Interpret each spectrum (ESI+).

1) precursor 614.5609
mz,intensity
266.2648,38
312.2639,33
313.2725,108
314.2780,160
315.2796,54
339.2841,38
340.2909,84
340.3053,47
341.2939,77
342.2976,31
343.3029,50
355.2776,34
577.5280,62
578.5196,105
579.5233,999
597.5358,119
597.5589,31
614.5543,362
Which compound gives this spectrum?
Ion formula probably C37H74NO5+. The selected precursor is its M+2 isotope peak. Eluted at 8.0 min.

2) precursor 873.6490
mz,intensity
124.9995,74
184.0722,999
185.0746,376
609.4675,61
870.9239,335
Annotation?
A weak lead: PC O-44:8, C52H90NO7P, [M+H]+. The selected precursor is its M+1 isotope peak. Eluted at 9.1 min.

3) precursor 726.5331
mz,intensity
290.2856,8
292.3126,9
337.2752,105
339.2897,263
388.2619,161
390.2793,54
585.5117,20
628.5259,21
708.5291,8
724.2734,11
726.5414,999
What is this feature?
Tentative formulas, best first: C44H72NO7+ 0.08. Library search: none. Eluted at 10.6 min.

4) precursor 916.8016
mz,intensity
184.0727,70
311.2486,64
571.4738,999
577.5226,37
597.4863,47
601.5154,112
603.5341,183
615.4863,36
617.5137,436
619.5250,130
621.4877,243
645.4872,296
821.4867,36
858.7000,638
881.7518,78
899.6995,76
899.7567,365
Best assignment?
Likely formula C57H102O7 ([M+NH4]+, ion C57H106NO7+). Eluted at 9.7 min.
Peaks: 571.4738: C37H63O4+; 601.5154: C39H69O4+; 603.5341: C39H71O4+; 617.5137: C39H69O5+; 619.5250: C39H71O5+; 881.7518: C57H101O6+ (H2O + NH3 lost)

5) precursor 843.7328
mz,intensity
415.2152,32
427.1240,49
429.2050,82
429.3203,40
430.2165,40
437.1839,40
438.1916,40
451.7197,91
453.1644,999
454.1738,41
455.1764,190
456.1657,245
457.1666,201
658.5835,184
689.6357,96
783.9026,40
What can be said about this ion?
Ion formula probably C49H100N2O6P+. Eluted at 0.7 min.

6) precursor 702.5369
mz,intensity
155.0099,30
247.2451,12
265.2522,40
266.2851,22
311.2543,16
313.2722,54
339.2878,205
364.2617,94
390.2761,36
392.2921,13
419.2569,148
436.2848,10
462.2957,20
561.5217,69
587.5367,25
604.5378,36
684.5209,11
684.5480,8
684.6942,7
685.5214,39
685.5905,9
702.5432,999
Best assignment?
Ion formula probably C39H77NO7P+. A better scan would help confirm this. Eluted at 12.4 min.
Peaks: 155.0099: C3H8O5P+; 265.2522: C18H33O+; 266.2851: C18H36N+; 313.2722: C19H37O3+; 339.2878: C21H39O3+; 390.2761: C20H41NO4P+; 392.2921: C20H43NO4P+; 419.2569: C21H40O6P+; 436.2848: C21H43NO6P+; 462.2957: C23H45NO6P+; 561.5217: C37H69O3+; 604.5378: C35H75NO4P+ (C4H2O3 lost); 702.5432: precursor

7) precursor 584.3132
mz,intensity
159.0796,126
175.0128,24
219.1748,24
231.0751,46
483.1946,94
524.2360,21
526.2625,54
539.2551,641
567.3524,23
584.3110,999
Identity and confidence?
Losses from the precursor: C2H7N to 539.2551. No confident formula. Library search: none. Eluted at 3.0 min.

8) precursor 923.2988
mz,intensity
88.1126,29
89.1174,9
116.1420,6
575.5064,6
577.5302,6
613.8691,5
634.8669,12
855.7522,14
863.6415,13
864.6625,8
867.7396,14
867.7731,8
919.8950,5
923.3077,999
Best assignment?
Low-mass fragments fit 116.1420 C7H18N+, 88.1126 C5H14N+. No confident formula. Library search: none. Eluted at 10.5 min.

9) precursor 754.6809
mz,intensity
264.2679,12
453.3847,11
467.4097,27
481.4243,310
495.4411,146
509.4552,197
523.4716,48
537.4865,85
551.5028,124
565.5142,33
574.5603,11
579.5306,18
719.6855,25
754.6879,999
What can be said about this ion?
Tentative formulas, best first: C46H93NO4P+ 0.11. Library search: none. Eluted at 9.9 min.

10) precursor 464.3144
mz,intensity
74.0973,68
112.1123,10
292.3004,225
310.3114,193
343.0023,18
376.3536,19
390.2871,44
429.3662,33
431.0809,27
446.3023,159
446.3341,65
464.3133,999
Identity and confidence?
Probably LPE O-18:2, C23H46NO6P, as [M+H]+. Eluted at 9.1 min.
Peaks: 74.0973: C4H12N+; 112.1123: C7H14N+; 292.3004: C20H38N+; 310.3114: C20H40NO+; 446.3023: C23H45NO5P+ (H2O lost); 464.3133: precursor

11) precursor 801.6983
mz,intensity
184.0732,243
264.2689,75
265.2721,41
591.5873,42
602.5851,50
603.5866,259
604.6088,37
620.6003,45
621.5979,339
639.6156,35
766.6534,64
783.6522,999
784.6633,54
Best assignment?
Ion formula probably C46H93N2O8+. Another ion of the same compound would help confirm this. Eluted at 7.9 min.
Peaks: 184.0732: C9H12O4+•; 264.2689: C18H34N+; 591.5873: C43H75+; 621.5979: C44H77O+; 766.6534: C46H88NO7+ (H2O + NH3 lost); 784.6633: C46H90NO8+ (NH3 lost)

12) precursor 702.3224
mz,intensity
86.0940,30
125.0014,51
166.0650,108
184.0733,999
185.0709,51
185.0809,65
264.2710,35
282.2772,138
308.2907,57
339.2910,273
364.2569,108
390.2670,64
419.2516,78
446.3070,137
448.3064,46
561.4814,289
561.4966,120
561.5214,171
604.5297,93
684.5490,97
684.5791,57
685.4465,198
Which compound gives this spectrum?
Tentative formulas, best first: C31H54NNaO13P+ 0.16. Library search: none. Eluted at 6.0 min.

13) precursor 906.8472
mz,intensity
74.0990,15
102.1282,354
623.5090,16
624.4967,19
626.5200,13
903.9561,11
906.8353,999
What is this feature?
Ion formula probably C57H112NO6+. Likely class: Glycerolipids. Eluted at 10.4 min.

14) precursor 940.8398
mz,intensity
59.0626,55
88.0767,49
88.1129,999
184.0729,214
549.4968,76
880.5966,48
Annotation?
Ion formula probably C60H110NO6+. A better scan would help confirm this. Eluted at 10.1 min.
Peaks: 184.0729: C9H12O4+•

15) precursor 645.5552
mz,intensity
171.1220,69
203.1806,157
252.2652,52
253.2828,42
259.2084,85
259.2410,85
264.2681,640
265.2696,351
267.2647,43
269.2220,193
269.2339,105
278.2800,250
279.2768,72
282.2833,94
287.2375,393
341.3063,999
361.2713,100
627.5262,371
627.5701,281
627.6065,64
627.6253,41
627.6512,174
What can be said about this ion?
Ion formula probably C40H73N2O4+. Eluted at 8.2 min.
Peaks: 203.1806: C15H23+; 259.2410: C19H31+; 264.2681: C18H34N+; 269.2220: C15H29N2O2+; 287.2375: C20H31O+; 341.3063: C21H41O3+; 361.2713: C23H37O3+; 627.5262: C40H69NO4+•
Chance of each structure for C40H69NO4 [M+NH4]+: CCCCCC=CCC=CCC=CCC=CCCCC(=O)OCC(NC(C)=O)C(O)C=CCCCCCCCCCCCCC, p=0.40; none of these, p=0.60

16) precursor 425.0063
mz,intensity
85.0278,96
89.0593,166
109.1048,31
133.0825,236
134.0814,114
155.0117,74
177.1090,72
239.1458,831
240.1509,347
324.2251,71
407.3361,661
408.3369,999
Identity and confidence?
Low-mass fragments fit 134.0814 C5H12NO3+, 89.0593 C4H9O2+, 85.0278 C4H5O2+. No confident formula. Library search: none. Eluted at 1.9 min.

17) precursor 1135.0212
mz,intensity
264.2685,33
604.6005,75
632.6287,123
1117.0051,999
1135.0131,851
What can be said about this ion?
Likely formula C70H135NO9 ([M+H]+, ion C70H136NO9+). Likely class: Sphingolipids. Eluted at 10.8 min.
Peaks: 632.6287: C42H82NO2+; 1117.0051: C70H134NO8+ (H2O lost); 1135.0131: precursor
Chance of each structure for C70H135NO9 [M+H]+: CCCCCCCCCCCCCC=CC(O)C(COC1OC(CO)C(O)C(O)C1OC(=O)CCCCCCCCCCCCCCCCCCCCC)NC(=O)CCCCCCCCCCCCCCCCCCCCCCC (in silico), p=0.10; none of these, p=0.90

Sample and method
Species: Mus musculus
Study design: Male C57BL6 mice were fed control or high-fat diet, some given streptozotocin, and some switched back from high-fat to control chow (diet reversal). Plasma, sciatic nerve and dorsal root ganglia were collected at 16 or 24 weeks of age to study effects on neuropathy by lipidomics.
Treatment: control diet
Strain: C57BL/6
Material: sciatic nerve
Time: 24 weeks of age
Study: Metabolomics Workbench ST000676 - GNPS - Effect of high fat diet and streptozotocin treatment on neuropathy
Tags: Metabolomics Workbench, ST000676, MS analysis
